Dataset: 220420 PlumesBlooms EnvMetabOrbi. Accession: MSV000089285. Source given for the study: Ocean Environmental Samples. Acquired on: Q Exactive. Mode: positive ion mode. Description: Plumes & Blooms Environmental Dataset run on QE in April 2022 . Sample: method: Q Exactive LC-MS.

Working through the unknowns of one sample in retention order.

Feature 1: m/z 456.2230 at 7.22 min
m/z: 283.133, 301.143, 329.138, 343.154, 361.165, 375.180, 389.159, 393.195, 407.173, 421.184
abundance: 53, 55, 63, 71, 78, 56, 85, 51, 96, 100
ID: Likely formula C22H30O9 ([M+NH4]+, ion C22H34NO9+). (p = 0.97).
Peak assignments: 389.159 C21H25O7+ | 375.180 C21H27O6+ | 361.165 C20H25O6+ | 343.154 C20H23O5+ | 329.138 C19H21O5+

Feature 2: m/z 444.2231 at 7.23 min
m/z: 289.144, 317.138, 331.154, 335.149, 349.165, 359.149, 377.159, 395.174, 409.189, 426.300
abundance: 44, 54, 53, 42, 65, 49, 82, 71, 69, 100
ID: Likely formula C21H30O9 ([M+NH4]+, ion C21H34NO9+). (p = 0.93).
Peak assignments: 377.159 C20H25O7+ | 359.149 C20H23O6+ | 349.165 C19H25O6+ | 335.149 C18H23O6+ | 331.154 C19H23O5+ | 317.138 C18H21O5+

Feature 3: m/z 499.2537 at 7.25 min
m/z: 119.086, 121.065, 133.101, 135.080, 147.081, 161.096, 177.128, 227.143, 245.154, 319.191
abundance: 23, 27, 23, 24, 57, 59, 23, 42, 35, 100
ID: Likely formula C25H38O10 ([M+H]+, ion C25H39O10+). (p = 0.77).
Peak assignments: 319.191 C19H27O4+ | 245.154 C16H21O2+ | 227.143 C16H19O+ | 177.128 C12H17O+ | 161.096 C11H13O+ | 147.081 C10H11O+ | 135.080 C9H11O+ | 133.101 C10H13+ | 121.065 C8H9O+ | 119.086 C9H11+

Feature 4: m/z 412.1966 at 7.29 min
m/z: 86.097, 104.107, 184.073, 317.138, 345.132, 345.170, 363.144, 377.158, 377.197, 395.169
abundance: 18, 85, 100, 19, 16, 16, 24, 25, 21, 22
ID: Losses from the precursor: NH3 to 395.169. Tentative formulas, best first: C20H30NO8+, score 0.89. Under C20H30NO8+: assigned ions: 395.169 C20H27O8+, 363.144 C19H23O7+, 345.132 C19H21O6+, 317.138 C18H21O5+.

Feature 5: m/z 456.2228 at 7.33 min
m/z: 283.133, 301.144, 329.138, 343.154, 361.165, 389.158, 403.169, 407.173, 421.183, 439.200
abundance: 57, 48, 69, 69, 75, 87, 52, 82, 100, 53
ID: Likely formula C22H30O9 ([M+NH4]+, ion C22H34NO9+). (p = 0.96).
Peak assignments: 361.165 C20H25O6+ | 343.154 C20H23O5+ | 329.138 C19H21O5+

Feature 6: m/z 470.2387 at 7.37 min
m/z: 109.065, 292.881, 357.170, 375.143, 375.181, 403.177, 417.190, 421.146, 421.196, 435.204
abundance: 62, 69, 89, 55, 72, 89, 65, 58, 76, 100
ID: Likely formula C23H32O9 ([M+NH4]+, ion C23H36NO9+).

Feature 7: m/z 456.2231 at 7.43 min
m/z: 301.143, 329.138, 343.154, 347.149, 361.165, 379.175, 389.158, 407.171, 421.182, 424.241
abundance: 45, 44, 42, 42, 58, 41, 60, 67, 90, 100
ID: The ion is C22H34NO9+. (p = 1.00).
Peak assignments: 407.171 C21H27O8+ | 389.158 C21H25O7+ | 379.175 C20H27O7+ | 361.165 C20H25O6+ | 347.149 C19H23O6+ | 343.154 C20H23O5+ | 329.138 C19H21O5+

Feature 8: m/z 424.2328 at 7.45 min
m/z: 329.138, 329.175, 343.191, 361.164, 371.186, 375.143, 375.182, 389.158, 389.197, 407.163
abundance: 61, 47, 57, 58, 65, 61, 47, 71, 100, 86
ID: Likely formula C22H30O7 ([M+NH4]+, ion C22H34NO7+). (p = 0.86).
Peak assignments: 389.197 C22H29O6+ | 371.186 C22H27O5+ | 361.164 C20H25O6+ | 343.191 C21H27O4+ | 329.175 C20H25O4+ | 329.138 C19H21O5+
